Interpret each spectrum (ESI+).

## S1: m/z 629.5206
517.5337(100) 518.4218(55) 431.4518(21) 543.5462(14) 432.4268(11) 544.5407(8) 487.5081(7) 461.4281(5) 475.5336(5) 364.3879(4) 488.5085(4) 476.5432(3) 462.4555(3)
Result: Reads as inorganic or metal-containing ion. Estimated probability 0.65. Elutes at 2118 s.

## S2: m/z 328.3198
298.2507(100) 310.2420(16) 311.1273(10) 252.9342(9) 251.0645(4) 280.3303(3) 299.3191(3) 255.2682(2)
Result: Best ion formula, uncertain: C20H42NO2+. Much of the strong signal is not assigned to this ion. Elutes at 2027 s.

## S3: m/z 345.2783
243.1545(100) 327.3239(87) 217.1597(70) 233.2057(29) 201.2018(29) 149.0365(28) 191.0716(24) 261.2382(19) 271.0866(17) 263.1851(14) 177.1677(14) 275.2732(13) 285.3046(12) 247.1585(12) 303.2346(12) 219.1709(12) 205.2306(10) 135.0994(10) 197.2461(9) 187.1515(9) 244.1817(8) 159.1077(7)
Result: Composition C23H37O2+; not identified further. This scan alone may not settle the call. Much of the strong signal is not assigned to this ion. Elutes at 1879 s.

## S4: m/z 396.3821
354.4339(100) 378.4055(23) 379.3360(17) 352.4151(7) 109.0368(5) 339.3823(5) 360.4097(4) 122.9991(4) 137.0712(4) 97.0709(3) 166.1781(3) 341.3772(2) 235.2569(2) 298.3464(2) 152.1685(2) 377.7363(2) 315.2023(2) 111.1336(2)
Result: Best ion formula, uncertain: C25H50NO2+. Elutes at 1763 s.

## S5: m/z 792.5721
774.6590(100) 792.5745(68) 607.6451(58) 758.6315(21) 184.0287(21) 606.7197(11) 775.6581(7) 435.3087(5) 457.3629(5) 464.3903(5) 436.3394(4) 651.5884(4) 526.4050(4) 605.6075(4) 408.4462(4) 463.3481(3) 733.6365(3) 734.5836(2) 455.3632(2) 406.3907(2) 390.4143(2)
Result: Best ion formula, uncertain: C42H83NO10P+. Much of the strong signal is not assigned to this ion. Elutes at 2413 s.

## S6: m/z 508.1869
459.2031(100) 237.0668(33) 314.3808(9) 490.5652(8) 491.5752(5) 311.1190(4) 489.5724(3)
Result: Formula candidates: C28H31NO6P+ 0.11. Elutes at 2279 s.

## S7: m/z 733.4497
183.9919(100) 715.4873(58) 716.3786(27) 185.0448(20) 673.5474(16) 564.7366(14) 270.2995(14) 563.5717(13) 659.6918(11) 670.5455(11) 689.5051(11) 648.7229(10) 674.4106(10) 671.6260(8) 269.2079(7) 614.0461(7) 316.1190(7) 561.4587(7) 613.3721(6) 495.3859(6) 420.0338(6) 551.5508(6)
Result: Fragment formulas: 613.3721 C36H53O8+, 495.3859 C33H51O3+, 185.0448 C8H9O5+. Best ion formula, uncertain: C41H65O11+. Much of the strong signal is not assigned to this ion. Elutes at 1757 s.

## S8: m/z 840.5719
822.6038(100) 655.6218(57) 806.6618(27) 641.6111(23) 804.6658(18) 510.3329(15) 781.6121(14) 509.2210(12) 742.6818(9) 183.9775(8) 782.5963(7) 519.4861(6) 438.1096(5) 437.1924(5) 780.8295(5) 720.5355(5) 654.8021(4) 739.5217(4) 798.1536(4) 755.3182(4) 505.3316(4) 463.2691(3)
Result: Fragments: 510.3329 C28H49NO5P+, 437.1924 C19H34O9P+. Best ion formula, uncertain: C46H83NO10P+. Elutes at 2296 s.

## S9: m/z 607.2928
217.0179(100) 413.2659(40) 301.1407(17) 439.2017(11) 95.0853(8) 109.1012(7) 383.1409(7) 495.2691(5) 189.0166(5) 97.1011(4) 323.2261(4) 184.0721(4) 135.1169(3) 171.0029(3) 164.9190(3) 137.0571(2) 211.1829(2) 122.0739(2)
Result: Low-mass fragments fit 109.1012 C8H13+, 95.0853 C7H11+. Elutes at 1955 s.

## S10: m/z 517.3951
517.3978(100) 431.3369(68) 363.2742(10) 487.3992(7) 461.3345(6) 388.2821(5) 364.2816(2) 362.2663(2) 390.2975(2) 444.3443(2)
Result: Formula candidates: C26H53N4O6+ 0.21. Elutes at 2106 s.

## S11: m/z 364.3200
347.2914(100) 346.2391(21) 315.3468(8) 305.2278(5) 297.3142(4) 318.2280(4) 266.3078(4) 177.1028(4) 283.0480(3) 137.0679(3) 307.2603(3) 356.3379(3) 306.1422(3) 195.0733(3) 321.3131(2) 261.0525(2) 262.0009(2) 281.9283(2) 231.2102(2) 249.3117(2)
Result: Best ion formula, uncertain: C23H42NO2+. Elutes at 2387 s.

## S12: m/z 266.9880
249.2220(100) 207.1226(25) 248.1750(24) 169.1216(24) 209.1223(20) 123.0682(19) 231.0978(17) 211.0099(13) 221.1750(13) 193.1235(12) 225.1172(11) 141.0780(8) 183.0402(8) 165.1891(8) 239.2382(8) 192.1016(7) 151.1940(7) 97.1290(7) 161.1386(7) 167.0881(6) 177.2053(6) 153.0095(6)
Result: Reads as inorganic or metal-containing ion. This scan alone may not settle the call. Estimated probability 0.78. Elutes at 2037 s.

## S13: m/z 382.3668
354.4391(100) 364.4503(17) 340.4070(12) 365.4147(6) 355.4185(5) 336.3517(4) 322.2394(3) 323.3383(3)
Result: Composition C24H48NO2+; not identified further. This scan alone may not settle the call. Much of the strong signal is not assigned to this ion. Elutes at 1781 s.

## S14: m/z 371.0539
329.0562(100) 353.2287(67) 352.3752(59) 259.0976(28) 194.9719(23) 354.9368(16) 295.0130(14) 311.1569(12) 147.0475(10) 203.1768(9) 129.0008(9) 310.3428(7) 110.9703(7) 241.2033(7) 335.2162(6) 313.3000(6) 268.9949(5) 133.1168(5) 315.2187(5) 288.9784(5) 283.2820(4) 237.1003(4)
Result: Reads as metal adduct ion. This scan alone may not settle the call. Estimated probability 0.76. Elutes at 2210 s.

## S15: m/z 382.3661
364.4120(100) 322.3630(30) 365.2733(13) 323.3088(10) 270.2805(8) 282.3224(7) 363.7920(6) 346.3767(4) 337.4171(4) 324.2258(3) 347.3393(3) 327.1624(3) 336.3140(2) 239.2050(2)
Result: Best ion formula, uncertain: C24H48NO2+. Much of the strong signal is not assigned to this ion. Elutes at 2159 s.

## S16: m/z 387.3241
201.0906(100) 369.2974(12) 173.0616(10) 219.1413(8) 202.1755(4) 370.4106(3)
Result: Formula candidates: C26H43O2+ 0.41. Elutes at 2261 s.

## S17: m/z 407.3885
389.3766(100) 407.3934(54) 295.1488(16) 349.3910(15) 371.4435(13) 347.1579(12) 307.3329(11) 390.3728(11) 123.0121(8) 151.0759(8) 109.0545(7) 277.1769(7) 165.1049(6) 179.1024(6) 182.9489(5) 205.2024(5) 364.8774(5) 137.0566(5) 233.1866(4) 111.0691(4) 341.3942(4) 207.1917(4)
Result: Formula candidates: C27H51O2+ 0.57. Low-mass fragments fit 151.0759 C9H11O2+. Elutes at 2080 s.

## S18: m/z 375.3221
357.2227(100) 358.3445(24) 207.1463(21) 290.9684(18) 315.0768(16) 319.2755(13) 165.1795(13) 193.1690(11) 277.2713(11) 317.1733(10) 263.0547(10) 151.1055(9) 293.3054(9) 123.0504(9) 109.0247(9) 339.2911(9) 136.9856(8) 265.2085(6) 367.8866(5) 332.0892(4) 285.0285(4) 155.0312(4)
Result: Best ion formula, uncertain: C23H44NaO2+. This ion alone may not settle the call. Much of the strong signal is not assigned to this ion. Elutes at 2181 s.

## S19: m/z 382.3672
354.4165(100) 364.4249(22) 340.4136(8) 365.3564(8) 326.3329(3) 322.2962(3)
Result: Composition C24H48NO2+; not identified further. This scan alone may not settle the call. Much of the strong signal is not assigned to this ion. Elutes at 1659 s.

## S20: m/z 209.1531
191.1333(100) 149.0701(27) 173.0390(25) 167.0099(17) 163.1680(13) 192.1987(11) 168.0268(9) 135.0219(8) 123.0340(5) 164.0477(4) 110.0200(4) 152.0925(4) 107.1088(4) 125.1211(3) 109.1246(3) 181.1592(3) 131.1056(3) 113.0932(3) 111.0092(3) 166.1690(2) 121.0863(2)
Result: Composition C13H21O2+; not identified further. This scan alone may not settle the call. Much of the strong signal is not assigned to this ion. Elutes at 1705 s.

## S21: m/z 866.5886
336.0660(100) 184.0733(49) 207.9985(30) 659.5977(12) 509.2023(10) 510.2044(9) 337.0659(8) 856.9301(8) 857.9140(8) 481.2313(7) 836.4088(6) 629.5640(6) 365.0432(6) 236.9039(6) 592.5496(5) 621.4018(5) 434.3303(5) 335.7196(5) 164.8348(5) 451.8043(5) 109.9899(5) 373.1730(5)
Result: Peaks explained: 659.5977 C43H79O4+, 184.0733 C5H15NO4P+. Best ion formula, uncertain: C48H85NO10P+. Elutes at 2352 s.

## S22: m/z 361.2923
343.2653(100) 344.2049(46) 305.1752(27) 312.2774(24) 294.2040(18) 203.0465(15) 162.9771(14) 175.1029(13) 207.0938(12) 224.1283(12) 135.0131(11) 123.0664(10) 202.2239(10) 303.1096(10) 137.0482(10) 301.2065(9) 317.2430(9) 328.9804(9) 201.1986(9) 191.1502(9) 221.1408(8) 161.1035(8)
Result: Low-mass fragments fit 123.0664 C5H7N4+. Elutes at 1866 s.

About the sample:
Species: Homo sapiens
Acquired on: LTQ Orbitrap Velos
Sample: time: 0 hours; treatment: icMERS-CoV infection; method: lipidomics, positive mode; material: Calu-3 2B4 cells
Project: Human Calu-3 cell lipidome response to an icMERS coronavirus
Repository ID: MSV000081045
